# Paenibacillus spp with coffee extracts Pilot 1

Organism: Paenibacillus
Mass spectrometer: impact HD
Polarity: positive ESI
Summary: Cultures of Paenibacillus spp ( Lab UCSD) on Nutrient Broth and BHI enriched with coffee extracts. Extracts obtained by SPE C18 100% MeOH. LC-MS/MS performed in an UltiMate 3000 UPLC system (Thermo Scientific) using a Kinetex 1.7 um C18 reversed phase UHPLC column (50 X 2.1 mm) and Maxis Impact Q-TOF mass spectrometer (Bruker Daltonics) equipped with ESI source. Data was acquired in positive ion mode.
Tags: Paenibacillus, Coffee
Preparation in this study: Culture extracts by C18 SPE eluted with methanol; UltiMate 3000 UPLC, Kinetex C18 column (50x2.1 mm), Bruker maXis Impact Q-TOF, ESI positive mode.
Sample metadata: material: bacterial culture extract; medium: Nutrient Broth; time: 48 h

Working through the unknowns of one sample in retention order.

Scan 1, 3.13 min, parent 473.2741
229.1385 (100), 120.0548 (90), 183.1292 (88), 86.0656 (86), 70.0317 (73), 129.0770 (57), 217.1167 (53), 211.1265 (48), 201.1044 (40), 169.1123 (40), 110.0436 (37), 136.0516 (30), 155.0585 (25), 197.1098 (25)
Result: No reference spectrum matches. Formula: undetermined.

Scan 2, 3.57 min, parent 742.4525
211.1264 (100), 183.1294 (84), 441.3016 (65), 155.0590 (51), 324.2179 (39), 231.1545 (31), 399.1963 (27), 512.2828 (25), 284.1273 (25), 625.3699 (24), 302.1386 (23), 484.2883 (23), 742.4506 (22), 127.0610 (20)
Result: Ion formula probably C38H60N7O8+. This spectrum alone may not be enough to confirm it. (p = 0.51).
Chance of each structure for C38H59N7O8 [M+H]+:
CCC(C)C(NC(=O)C(NC(=O)C1CCCN1C(=O)C(Cc1ccccc1)NC(=O)C1CCCN1C(=O)CN)C(C)CC)C(=O)NC(C(=O)O)C(C)C 0.11
CCC(C)C(NC(=O)C1CCCN1C(=O)C(Cc1ccccc1)NC(=O)C1CCCN1C(=O)CN)C(=O)NC(CC(C)C)C(=O)NC(C(=O)O)C(C)C 0.06
not listed 0.83
Peak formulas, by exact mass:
m/z 742.4506 precursor
m/z 625.3699 C33H49N6O6+
m/z 512.2828 C22H38N7O7+
m/z 399.1963 C27H27O3+
m/z 284.1273 C17H18NO3+
m/z 127.0610 C4H7N4O+

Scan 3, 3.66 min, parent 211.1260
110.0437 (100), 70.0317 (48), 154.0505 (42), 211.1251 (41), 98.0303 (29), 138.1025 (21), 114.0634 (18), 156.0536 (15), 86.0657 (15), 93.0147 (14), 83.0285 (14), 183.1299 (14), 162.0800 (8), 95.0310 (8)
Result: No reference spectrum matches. Formula: undetermined.

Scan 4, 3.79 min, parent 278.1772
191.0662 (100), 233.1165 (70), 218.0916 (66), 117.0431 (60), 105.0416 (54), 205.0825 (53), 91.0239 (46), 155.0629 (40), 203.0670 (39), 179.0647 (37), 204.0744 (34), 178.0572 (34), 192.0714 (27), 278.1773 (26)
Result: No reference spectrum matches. Formula: undetermined.

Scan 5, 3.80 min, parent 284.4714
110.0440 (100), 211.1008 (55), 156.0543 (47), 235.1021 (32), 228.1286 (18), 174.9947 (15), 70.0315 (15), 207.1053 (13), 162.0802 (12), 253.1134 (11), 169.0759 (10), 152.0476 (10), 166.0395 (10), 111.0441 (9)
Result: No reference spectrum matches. Formula: undetermined.

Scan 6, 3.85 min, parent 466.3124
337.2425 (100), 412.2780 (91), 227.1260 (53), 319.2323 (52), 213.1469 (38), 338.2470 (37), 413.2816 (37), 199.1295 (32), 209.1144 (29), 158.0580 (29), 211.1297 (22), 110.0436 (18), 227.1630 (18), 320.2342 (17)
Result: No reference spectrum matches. Formula: undetermined. Losses from the precursor: 3 H2O to 412.2780.

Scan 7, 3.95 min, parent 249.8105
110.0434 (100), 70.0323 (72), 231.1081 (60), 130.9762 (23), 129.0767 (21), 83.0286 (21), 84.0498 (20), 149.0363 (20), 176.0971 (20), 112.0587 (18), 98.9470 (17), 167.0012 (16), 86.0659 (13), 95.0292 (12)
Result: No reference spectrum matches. Formula: undetermined.

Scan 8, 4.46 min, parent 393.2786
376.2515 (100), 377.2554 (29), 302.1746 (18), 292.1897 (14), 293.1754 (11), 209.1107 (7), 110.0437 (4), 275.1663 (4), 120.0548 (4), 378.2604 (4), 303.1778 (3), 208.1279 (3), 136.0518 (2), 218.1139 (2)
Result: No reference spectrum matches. Ranked ion formulas (unconfirmed): C19H41N2O4S+ 0.48. Losses from the precursor: NH3 to 376.2515.

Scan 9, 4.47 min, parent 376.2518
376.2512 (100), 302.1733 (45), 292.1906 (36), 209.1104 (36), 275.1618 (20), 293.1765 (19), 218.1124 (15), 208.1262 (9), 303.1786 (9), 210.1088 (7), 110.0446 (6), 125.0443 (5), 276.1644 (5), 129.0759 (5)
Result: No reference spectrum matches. Formula: undetermined.

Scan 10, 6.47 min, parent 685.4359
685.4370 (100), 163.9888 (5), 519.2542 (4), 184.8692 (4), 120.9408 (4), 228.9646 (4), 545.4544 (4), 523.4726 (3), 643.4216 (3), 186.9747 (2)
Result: The ion is C42H63NaO4P+. This ion alone may not settle the call.

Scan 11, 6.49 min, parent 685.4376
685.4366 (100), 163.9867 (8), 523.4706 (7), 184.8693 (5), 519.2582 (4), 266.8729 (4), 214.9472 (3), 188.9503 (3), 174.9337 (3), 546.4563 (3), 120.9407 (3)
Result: The ion is C42H63NaO4P+. This ion alone may not settle the call.

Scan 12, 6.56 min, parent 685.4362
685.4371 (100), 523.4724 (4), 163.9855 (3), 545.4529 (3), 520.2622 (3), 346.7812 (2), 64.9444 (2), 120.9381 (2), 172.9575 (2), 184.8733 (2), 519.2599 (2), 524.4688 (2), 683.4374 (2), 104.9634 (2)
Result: Ion formula probably C42H63NaO4P+. This ion alone may not settle the call.

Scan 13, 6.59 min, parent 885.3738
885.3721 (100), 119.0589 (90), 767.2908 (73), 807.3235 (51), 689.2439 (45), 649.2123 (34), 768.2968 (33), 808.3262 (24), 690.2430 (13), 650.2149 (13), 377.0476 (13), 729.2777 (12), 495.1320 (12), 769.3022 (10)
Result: Ion formula probably C42H61O20+. This ion alone may not settle the call.

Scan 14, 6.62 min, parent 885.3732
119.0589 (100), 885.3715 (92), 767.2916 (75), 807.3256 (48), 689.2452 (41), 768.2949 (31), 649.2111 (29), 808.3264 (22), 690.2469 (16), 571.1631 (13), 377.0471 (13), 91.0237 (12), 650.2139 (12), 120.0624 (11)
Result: Ion formula probably C42H61O20+. This ion alone may not settle the call.

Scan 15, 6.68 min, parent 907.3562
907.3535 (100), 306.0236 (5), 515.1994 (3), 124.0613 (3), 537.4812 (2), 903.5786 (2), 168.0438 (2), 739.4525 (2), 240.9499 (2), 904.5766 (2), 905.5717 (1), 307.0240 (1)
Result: Ion formula probably C42H60NaO20+. A better scan would help confirm this.

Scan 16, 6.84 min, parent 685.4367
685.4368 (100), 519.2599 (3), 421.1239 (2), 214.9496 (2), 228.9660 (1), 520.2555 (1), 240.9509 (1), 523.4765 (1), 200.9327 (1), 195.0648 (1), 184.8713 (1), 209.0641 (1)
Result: Ion formula probably C42H63NaO4P+. This ion alone may not settle the call.

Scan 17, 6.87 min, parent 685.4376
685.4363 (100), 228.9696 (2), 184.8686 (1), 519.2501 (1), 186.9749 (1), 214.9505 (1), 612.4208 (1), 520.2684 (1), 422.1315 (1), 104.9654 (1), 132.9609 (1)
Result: Ion formula probably C42H63NaO4P+. This ion alone may not settle the call.

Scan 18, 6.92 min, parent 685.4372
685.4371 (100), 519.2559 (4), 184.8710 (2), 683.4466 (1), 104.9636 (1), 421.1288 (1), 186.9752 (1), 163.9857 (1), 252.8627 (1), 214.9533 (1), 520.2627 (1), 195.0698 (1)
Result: Ion formula probably C42H63NaO4P+. This ion alone may not settle the call.

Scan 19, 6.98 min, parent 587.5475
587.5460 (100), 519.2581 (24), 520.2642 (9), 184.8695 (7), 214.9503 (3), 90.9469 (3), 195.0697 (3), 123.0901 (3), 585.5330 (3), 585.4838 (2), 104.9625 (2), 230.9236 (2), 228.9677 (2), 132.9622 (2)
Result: Reads as inorganic or metal-containing ion. A better scan would help confirm this. (p = 0.78)

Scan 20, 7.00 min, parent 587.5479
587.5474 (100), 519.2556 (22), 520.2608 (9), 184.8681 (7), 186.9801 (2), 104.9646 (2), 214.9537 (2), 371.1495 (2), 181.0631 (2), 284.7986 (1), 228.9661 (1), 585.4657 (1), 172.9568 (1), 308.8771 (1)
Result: Reads as inorganic or metal-containing ion. A better scan would help confirm this. (p = 0.78)

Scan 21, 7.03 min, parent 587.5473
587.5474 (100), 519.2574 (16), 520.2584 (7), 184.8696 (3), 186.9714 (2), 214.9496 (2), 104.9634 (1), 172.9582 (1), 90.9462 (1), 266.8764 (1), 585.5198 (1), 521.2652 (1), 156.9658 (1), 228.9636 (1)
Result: Reads as inorganic or metal-containing ion. A better scan would help confirm this. (p = 0.78)

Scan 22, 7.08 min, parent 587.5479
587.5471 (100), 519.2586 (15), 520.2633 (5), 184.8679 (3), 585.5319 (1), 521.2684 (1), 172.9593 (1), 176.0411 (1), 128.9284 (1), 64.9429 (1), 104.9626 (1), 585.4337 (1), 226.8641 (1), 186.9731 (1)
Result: Reads as inorganic or metal-containing ion. A better scan would help confirm this. (p = 0.78)

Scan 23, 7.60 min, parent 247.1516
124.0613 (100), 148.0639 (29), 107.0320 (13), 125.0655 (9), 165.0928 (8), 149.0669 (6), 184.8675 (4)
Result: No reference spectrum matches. Formula: undetermined.

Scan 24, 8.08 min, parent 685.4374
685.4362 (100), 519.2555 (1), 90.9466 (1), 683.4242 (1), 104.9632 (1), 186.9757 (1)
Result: Ion formula probably C42H63NaO4P+. This ion alone may not settle the call.

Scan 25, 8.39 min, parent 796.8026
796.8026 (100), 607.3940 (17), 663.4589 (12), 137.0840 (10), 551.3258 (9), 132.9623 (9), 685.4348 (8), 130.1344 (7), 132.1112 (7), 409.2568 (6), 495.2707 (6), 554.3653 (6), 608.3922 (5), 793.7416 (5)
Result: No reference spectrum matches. Formula: undetermined. Small ions: 130.1344 C6H16N3+.

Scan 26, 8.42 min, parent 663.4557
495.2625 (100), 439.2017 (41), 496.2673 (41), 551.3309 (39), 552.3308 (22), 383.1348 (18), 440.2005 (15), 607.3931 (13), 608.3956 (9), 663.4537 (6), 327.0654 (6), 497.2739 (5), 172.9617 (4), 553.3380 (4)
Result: Ion formula probably C42H64O4P+. This spectrum alone may not be enough to confirm it.

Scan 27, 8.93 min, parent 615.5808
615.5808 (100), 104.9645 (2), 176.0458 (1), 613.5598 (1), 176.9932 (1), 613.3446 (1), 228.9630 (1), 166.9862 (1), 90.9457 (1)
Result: Reads as inorganic or metal-containing ion. (p = 0.80)

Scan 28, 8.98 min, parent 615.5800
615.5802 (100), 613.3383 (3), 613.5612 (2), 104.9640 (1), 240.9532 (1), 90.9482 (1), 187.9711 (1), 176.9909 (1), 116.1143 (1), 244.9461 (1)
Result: Reads as inorganic or metal-containing ion. (p = 0.65)

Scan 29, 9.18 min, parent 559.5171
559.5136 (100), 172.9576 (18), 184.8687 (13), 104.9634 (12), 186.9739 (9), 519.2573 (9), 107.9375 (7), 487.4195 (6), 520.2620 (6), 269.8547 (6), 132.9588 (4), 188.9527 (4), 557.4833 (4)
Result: Reads as inorganic or metal-containing ion. (p = 0.65)
